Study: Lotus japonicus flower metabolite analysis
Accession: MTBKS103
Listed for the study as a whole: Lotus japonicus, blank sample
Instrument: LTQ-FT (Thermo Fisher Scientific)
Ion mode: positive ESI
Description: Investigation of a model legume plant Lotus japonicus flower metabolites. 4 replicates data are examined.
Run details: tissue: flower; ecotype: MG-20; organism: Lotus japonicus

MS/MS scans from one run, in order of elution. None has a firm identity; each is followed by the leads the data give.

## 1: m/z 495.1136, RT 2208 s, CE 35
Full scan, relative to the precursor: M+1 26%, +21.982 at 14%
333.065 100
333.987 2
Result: Best ion formula, uncertain: C22H23O13+.

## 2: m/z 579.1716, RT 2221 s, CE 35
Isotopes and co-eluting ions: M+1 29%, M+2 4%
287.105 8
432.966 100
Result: Best ion formula, uncertain: C27H31O14+. Some main peaks are unassigned, so the spectrum may be mixed.

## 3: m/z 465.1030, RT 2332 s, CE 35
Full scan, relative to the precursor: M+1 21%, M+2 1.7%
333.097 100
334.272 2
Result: Best ion formula, uncertain: C21H21O12+.

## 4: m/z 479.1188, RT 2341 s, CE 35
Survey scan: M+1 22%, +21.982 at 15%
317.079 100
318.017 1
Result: The ion is C22H23O12+. This scan alone may not settle the call.

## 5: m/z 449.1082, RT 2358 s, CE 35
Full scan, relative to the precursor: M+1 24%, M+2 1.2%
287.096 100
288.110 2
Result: Best ion formula, uncertain: C21H21O11+.

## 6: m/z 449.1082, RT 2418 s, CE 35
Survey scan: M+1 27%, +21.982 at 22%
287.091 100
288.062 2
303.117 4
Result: Best ion formula, uncertain: C21H21O11+.

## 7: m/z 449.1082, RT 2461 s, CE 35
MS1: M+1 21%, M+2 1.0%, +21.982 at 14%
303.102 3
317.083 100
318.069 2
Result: Best ion formula, uncertain: C21H21O11+. This scan alone may not settle the call.
Structure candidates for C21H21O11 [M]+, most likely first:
  COc1cc(-c2[o+]c3cc(O)cc(O)c3cc2OC2OCC(O)C(O)C2O)cc(O)c1O 27%
  other 73%

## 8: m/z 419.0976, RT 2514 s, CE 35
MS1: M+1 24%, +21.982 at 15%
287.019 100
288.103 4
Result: The ion is C20H19O10+. This scan alone may not settle the call.

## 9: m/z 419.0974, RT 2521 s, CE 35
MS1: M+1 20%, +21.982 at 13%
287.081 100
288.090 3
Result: The ion is C20H19O10+. This scan alone may not settle the call. Some main peaks are unassigned, so the spectrum may be mixed.

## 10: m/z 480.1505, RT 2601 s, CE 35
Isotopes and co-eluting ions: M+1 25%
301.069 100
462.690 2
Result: Best ion formula, uncertain: C22H26NO11+.
